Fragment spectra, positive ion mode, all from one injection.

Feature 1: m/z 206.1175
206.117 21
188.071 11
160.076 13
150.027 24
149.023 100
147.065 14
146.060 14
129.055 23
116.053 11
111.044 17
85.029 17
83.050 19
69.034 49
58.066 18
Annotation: Ion formula probably C12H16NO2+. Some main peaks are unassigned, so the spectrum may be mixed. Elutes at 105 s.

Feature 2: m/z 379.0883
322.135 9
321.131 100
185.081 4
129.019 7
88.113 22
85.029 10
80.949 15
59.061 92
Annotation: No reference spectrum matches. Formula: undetermined. Low-mass fragments fit 88.113 C5H14N+, 85.029 C4H5O2+, 59.061 C2H7N2+. Elutes at 107 s.

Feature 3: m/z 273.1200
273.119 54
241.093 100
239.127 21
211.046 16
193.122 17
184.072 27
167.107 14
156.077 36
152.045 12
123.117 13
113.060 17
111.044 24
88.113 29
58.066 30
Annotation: Likely formula C10H16N4O5 ([M+H]+, ion C10H17N4O5+). A better scan would help confirm this. Estimated probability 0.80. Elutes at 106 s.
Chance of each structure for C10H16N4O5 [M+H]+: 4,5-dimethoxy-1,3,7-trimethyl-9H-purine-2,6,8-trione, COC12NC(=O)N(C)C1(OC)C(=O)N(C)C(=O)N2C, p=0.13; 4,5-dimethoxy-1,3,9-trimethyl-7H-purine-2,6,8-trione, COC12NC(=O)N(C)C1(OC)N(C)C(=O)N(C)C2=O, p=0.11; 4,5-dimethoxy-1,7,9-trimethyl-3H-purine-2,6,8-trione, COC12NC(=O)N(C)C(=O)C1(OC)N(C)C(=O)N2C, p=0.04; other, p=0.72
Peak formulas, by exact mass: 58.066: C3H8N+; 88.113: C5H14N+ loss of C5H3N3O5; 111.044: C6H7O2+ loss of C4H10N4O3; 113.060: C6H9O2+ loss of C4H8N4O3; 152.045: C6H6N3O2+ loss of C4H11NO3; 156.077: C6H10N3O2+ loss of C4H7NO3; 184.072: C7H10N3O3+ loss of C3H7NO2; 211.046: C7H7N4O4+ loss of C3H10O; 241.093: C9H13N4O4+ loss of CH4O; 273.119: C10H17N4O5+ (precursor)

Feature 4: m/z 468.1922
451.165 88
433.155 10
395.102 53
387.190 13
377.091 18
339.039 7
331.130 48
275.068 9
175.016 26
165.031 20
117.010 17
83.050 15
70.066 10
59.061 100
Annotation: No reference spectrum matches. Tentative formulas, best first: C23H31N3NaO4S+ (93% of fragment height); C20H30N5O6S+ (95% of fragment height). Neutral losses: NH3 to 451.165. Low-mass fragments fit 70.066 C4H8N+, 59.061 C2H7N2+. Elutes at 110 s.

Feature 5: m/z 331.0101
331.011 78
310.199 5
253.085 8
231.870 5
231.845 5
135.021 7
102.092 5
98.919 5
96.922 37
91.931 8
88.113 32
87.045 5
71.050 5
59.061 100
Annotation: Ion formula probably C7H18KO8P2+. Another ion of the same compound would help confirm this. Some main peaks are unassigned, so the spectrum may be mixed. Elutes at 101 s.

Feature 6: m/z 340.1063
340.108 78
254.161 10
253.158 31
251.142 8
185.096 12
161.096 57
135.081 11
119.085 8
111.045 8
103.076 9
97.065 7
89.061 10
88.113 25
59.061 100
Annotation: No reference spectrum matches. Formula: undetermined. Low-mass fragments fit 89.061 C4H9O2+, 88.113 C5H14N+, 59.061 C2H7N2+. Elutes at 107 s.

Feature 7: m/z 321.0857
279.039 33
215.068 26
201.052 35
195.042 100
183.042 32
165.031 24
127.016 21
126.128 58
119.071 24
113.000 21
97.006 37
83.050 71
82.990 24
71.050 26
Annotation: Ion formula probably C9H23O8P2+. Estimated probability 0.56. Elutes at 103 s.
Chance of each structure for C9H22O8P2 [M+H]+: COP(O)OCC(CO)(CO)COP(O)OC(C)C (in silico), p=0.17; other, p=0.83
Peak formulas, by exact mass: 71.050: C4H7O+; 82.990: H4O3P+; 83.050: C5H7O+; 97.006: CH6O3P+; 113.000: CH6O4P+; 119.071: C5H11O3+; 127.016: C2H8O4P+ loss of C7H15O4P; 165.031: C5H10O4P+ loss of C4H13O4P; 183.042: C5H12O5P+ loss of C4H11O3P; 195.042: C6H12O5P+ loss of C3H11O3P; 279.039: C6H17O8P2+ loss of C3H6

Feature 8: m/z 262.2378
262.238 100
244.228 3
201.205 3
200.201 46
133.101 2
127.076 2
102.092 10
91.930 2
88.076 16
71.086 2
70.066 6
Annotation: Tentatively 2-[2-(2-hydroxyethoxy)ethyl-octylamino]ethanol, CCCCCCCCN(CCO)CCOCCO (C14H31NO3, [M+H]+). Class: Organonitrogen compounds. Estimated probability 0.69. Elutes at 107 s.
Chance of each structure for C14H31NO3 [M+H]+: 2-[2-(2-hydroxyethoxy)ethyl-octylamino]ethanol, CCCCCCCCN(CCO)CCOCCO, p=0.69; other, p=0.31
Peak formulas, by exact mass: 70.066: C4H8N+ loss of C10H24O3; 71.086: C5H11+ loss of C9H21NO3; 88.076: C4H10NO+ loss of C10H22O2; 102.092: C5H12NO+ loss of C9H20O2; 127.076: C7H11O2+ loss of C7H21NO; 133.101: C10H13+ loss of C4H19NO3; 200.201: C12H26NO+ loss of C2H6O2; 244.228: C14H30NO2+ loss of H2O; 262.238: C14H32NO3+ (precursor)

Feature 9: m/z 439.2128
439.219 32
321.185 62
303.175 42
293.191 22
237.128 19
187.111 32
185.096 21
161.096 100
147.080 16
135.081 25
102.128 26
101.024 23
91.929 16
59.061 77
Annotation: Ion formula probably C26H31O6+. Estimated probability 0.70. Elutes at 110 s.
Chance of each structure for C26H34O8 [M+H-2H2O]+: Methylprednisolone hemisuccinate, CC1CC2C(C(O)CC3(C)C2CCC3(O)C(=O)COC(=O)CCC(=O)O)C2(C)C=CC(=O)C=C12, p=0.30; CC1CC2C(C(O)CC3(C)C2CCC3(OC(=O)CCC(=O)O)C(=O)CO)C2(C)C=CC(=O)C=C12, p=0.05; other, p=0.65
Peak formulas, by exact mass: 101.024: C4H5O3+; 135.081: C9H11O+; 147.080: C10H11O+; 161.096: C11H13O+; 185.096: C13H13O+; 187.111: C13H15O+; 237.128: C17H17O+; 293.191: C21H25O+ loss of C5H6O5; 303.175: C22H23O+ loss of C4H8O5; 321.185: C22H25O2+ loss of C4H6O4

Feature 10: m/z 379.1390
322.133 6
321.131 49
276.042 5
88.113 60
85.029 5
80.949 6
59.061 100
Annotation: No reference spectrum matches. Formula: undetermined. Low-mass fragments fit 88.113 C5H14N+, 59.061 C2H7N2+. Elutes at 105 s.

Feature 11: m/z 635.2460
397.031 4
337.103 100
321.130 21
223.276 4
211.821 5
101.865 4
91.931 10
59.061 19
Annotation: Likely formula C34H36N4O7 ([M+Na]+, ion C34H36N4NaO7+). Class: Tetrapyrroles and derivatives. Another ion of the same compound would help confirm this. Estimated probability 0.78. Elutes at 107 s.
Peak formulas, by exact mass: 59.061: C2H7N2+

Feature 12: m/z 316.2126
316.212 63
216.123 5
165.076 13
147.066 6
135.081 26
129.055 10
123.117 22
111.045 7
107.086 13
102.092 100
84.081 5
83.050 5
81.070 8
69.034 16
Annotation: Ion formula probably C16H30NO5+. Estimated probability 0.59. Elutes at 109 s.
Chance of each structure for C16H29NO5 [M+H]+: COC(=O)CCC(=O)OCCN1C(C)(C)CC(O)CC1(C)C, p=0.26; other, p=0.74
Peak formulas, by exact mass: 69.034: C4H5O+; 81.070: C6H9+; 83.050: C5H7O+; 84.081: C5H10N+; 102.092: C5H12NO+; 107.086: C8H11+; 111.045: C6H7O2+; 123.117: C9H15+ loss of C7H15NO5; 129.055: C6H9O3+ loss of C10H21NO2; 135.081: C9H11O+ loss of C7H19NO4; 147.066: C6H11O4+ loss of C10H19NO; 165.076: C6H13O5+ loss of C10H17N; 216.123: C10H18NO4+ loss of C6H12O; 316.212: C16H30NO5+ (precursor)

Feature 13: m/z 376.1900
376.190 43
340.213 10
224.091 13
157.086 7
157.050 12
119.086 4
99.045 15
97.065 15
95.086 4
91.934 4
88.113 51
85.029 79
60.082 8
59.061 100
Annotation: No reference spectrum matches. Formula: undetermined. Low-mass fragments fit 88.113 C5H14N+, 85.029 C4H5O2+, 60.082 C3H10N+, 59.061 C2H7N2+. Elutes at 106 s.

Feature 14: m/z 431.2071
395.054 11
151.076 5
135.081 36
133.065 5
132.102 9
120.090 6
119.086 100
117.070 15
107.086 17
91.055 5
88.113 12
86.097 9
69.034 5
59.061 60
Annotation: Ion formula probably C24H31O7+. Estimated probability 0.59. Elutes at 109 s.
Peak formulas, by exact mass: 69.034: C4H5O+; 91.055: C7H7+; 107.086: C8H11+; 117.070: C9H9+; 119.086: C9H11+; 133.065: C9H9O+; 135.081: C9H11O+; 151.076: C9H11O2+

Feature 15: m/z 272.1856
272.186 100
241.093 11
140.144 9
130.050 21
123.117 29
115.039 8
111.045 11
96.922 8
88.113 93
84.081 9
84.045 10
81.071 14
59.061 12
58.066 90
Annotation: Likely formula C14H25NO4 ([M+H]+, ion C14H26NO4+). Estimated probability 0.84. Elutes at 103 s.
Chance of each structure for C14H25NO4 [M+H]+: CC1(C)CC(OC(=O)CCCC(=O)O)CC(C)(C)N1, p=0.28; COC(=O)CCC(=O)OC1CC(C)(C)NC(C)(C)C1, p=0.20; other, p=0.52
Peak formulas, by exact mass: 58.066: C3H8N+; 81.071: C6H9+ loss of C8H17NO4; 84.045: C4H6NO+ loss of C10H20O3; 84.081: C5H10N+ loss of C9H16O4; 88.113: C5H14N+ loss of C9H12O4; 111.045: C6H7O2+ loss of C8H19NO2; 115.039: C5H7O3+ loss of C9H19NO; 123.117: C9H15+ loss of C5H11NO4; 130.050: C5H8NO3+ loss of C9H18O; 140.144: C9H18N+ loss of C5H8O4; 272.186: C14H26NO4+ (precursor)

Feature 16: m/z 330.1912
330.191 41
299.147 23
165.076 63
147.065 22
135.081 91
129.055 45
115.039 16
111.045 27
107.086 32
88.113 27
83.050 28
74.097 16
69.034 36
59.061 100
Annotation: Ion formula probably C16H28NO6+. Estimated probability 0.50. Elutes at 106 s.
Peak formulas, by exact mass: 69.034: C4H5O+; 74.097: C4H12N+; 83.050: C5H7O+; 88.113: C5H14N+; 107.086: C8H11+; 111.045: C6H7O2+; 115.039: C5H7O3+; 129.055: C6H9O3+; 135.081: C9H11O+ loss of C7H17NO5; 147.065: C6H11O4+ loss of C10H17NO2; 165.076: C6H13O5+ loss of C10H15NO; 299.147: C15H23O6+ loss of CH5N; 330.191: C16H28NO6+ (precursor)

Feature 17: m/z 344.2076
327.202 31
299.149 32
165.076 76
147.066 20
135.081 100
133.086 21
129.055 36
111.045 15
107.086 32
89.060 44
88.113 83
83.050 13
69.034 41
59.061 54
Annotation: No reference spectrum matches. Tentative formulas, best first: C17H30NO6+ (87% of fragment height). Low-mass fragments fit 107.086 C8H11+, 89.060 C4H9O2+, 88.113 C5H14N+, 59.061 C2H7N2+. Elutes at 104 s.

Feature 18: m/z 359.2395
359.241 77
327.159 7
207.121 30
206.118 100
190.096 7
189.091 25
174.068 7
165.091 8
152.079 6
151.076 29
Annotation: Composition C17H36NaO6+; not identified further. Another ion of the same compound would help confirm this. Elutes at 99 s.

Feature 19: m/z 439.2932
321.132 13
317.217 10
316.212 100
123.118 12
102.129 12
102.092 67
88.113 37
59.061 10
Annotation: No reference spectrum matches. Formula: undetermined. Low-mass fragments fit 123.118 C9H15+, 102.129 C6H16N+, 88.113 C5H14N+, 59.061 C2H7N2+. Elutes at 104 s.

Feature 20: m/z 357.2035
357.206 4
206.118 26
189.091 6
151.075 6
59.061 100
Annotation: Ion formula probably C22H29O4+. Another ion of the same compound would help confirm this. Some main peaks are unassigned, so the spectrum may be mixed. Elutes at 109 s.

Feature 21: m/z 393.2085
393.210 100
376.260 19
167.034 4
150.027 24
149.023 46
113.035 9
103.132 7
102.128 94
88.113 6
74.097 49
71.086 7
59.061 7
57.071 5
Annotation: Ion formula probably C16H34NaO9+. Another ion of the same compound would help confirm this. Some main peaks are unassigned, so the spectrum may be mixed. Elutes at 100 s.

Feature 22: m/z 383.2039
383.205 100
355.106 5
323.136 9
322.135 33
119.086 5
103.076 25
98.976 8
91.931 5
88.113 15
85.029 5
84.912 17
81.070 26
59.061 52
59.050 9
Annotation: Ion formula probably C18H32NaO7+. A better scan would help confirm this. Elutes at 106 s.

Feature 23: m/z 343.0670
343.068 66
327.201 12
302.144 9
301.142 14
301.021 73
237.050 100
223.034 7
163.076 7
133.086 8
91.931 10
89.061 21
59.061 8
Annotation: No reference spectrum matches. Formula: undetermined. Neutral losses: C3H6 to 301.021. Low-mass fragments fit 89.061 C4H9O2+, 59.061 C2H7N2+. Elutes at 101 s.

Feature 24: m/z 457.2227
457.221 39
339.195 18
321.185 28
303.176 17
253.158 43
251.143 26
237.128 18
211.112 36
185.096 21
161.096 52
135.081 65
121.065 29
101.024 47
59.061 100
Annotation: Composition C26H33O7+; not identified further. Class: Steroids and steroid derivatives. Estimated probability 1.00. Elutes at 108 s.
Peak formulas, by exact mass: 101.024: C4H5O3+; 121.065: C8H9O+; 135.081: C9H11O+; 161.096: C11H13O+; 185.096: C13H13O+; 211.112: C15H15O+; 237.128: C17H17O+; 251.143: C18H19O+; 253.158: C18H21O+; 303.176: C22H23O+ loss of C4H10O6; 321.185: C22H25O2+ loss of C4H8O5; 339.195: C22H27O3+ loss of C4H6O4; 457.221: C26H33O7+ (precursor)

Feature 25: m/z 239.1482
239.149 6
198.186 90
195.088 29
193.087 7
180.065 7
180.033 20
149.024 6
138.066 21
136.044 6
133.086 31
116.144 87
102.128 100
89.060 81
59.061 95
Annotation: Ion formula probably C10H23O6+. Some main peaks are unassigned, so the spectrum may be mixed. Elutes at 102 s.

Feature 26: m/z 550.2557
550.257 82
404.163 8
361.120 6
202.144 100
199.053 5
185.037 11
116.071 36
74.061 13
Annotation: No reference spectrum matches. Formula: undetermined. Low-mass fragments fit 116.071 C5H10NO2+, 74.061 C3H8NO+. Elutes at 101 s.

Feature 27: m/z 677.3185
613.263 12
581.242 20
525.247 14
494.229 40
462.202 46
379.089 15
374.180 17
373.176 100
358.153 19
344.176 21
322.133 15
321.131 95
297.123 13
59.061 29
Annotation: Ion formula probably C36H45N4O9+. Estimated probability 0.74. Elutes at 110 s.
Peak formulas, by exact mass: 59.061: C2H7N2+; 344.176: C22H22N3O+; 379.089: C15H15N4O8+; 462.202: C26H28N3O5+; 494.229: C27H32N3O6+ loss of C9H13NO3; 581.242: C33H33N4O6+ loss of C3H12O3; 613.263: C34H37N4O7+ loss of C2H8O2

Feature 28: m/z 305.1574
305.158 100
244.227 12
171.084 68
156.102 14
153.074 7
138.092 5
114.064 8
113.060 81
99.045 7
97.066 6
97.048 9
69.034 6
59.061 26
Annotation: Ion formula probably C12H26NaO7+. Another ion of the same compound would help confirm this. Elutes at 110 s.

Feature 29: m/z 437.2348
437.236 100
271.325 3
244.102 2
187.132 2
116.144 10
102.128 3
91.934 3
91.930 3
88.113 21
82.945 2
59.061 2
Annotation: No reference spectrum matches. Formula: undetermined. Low-mass fragments fit 116.144 C7H18N+, 102.128 C6H16N+, 88.113 C5H14N+, 59.061 C2H7N2+. Elutes at 101 s.

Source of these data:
Organism or sample type: Homo sapiens
Mass spectrometer: Q-Exactive
Preparation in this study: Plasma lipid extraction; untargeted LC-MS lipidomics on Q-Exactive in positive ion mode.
Material: plasma
Method: positive mode LC-MS, Q-Exactive
Clinical group: early-stage lung cancer
Project: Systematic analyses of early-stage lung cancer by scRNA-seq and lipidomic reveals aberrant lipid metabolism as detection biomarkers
